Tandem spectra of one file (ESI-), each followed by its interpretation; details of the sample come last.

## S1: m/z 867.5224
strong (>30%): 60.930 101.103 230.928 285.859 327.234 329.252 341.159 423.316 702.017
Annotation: Best ion formula, uncertain: C50H76O10P-. This scan alone may not settle the call. Much of the strong signal is not assigned to this ion. Elutes at 460 s.

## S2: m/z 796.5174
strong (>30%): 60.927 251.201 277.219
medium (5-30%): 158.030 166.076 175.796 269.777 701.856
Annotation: Best ion formula, uncertain: C43H75NO10P-. This scan alone may not settle the call. Elutes at 462 s.

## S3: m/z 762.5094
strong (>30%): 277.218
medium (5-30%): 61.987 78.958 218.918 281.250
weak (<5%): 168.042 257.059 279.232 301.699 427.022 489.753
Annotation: Likely formula C43H74NO8P ([M-H]-, ion C43H73NO8P-). Class: Glycerophospholipids. This scan alone may not settle the call. Elutes at 470 s.
Peaks: 281.250: C18H33O2-; 277.218: C18H29O2-

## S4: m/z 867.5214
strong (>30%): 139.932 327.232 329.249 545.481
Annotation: Best ion formula, uncertain: C50H76O10P-. Class: Glycerophospholipids. This scan alone may not settle the call. Elutes at 471 s.
Peaks: 545.481: C32H65O6-; 329.249: C22H33O2-; 327.232: C15H36O5P-

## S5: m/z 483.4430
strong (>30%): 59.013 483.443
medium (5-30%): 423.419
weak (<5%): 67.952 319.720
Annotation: Best ion formula, uncertain: C30H59O4-. Elutes at 471 s.

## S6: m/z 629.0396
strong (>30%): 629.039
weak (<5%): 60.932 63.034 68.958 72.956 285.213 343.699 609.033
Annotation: Reads as inorganic or metal-containing ion. Elutes at 473 s.

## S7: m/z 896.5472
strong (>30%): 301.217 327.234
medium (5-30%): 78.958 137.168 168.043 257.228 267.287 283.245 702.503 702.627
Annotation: The ion is C51H79NO10P-. Elutes at 473 s.

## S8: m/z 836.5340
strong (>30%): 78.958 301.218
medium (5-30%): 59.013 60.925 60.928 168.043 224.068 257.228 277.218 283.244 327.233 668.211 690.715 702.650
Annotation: Best ion formula, uncertain: C46H77NO10P-. Elutes at 473 s.

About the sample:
Sample origin: Danio rerio
Mass spectrometer: Thermo Q Exactive HF-X Orbitrap
Material: muscle
Time: 4 weeks
Method: reversed phase C18, positive/negative switching, lipidomics
Genotype: wild type
Sample: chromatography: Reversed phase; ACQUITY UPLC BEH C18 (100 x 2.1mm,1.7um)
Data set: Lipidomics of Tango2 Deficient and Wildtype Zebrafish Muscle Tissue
